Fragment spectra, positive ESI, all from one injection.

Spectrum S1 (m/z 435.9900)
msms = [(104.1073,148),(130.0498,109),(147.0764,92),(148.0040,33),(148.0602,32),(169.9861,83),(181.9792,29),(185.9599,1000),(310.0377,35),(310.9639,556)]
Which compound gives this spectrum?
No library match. No formula scored well. Fragments with one fitting formula: 147.0764 C5H11N2O3+, 130.0498 C5H8NO3+, 104.1073 C5H14NO+. RT = 0.3 min

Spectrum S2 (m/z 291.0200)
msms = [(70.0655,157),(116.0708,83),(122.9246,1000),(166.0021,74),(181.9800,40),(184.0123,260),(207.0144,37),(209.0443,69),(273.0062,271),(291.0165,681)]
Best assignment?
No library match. No formula scored well. Fragments with one fitting formula: 70.0655 C4H8N+. Possible markers: 70.0655 (proline immonium). RT = 0.2 min

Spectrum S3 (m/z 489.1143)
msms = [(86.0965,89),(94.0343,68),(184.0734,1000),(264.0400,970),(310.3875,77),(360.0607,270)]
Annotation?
The ion is C14H27N4O11P2+. Likely class: Pyrimidine nucleotides. This scan alone may not settle the call. (p = 0.94). RT = 0.3 min.
Assigned peaks: 184.0734: C5H15NO4P+ | 86.0965: C5H12N+

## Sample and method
Species: Mus musculus
Mass spectrometer: Q Exactive
Study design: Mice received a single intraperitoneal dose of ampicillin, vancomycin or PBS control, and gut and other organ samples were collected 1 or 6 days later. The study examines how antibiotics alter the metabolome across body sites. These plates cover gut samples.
Extract: methanol-water (1:1)
Method: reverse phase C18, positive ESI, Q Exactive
Material: esophagus
Study: ABX 3D Mouse Plates 1-16
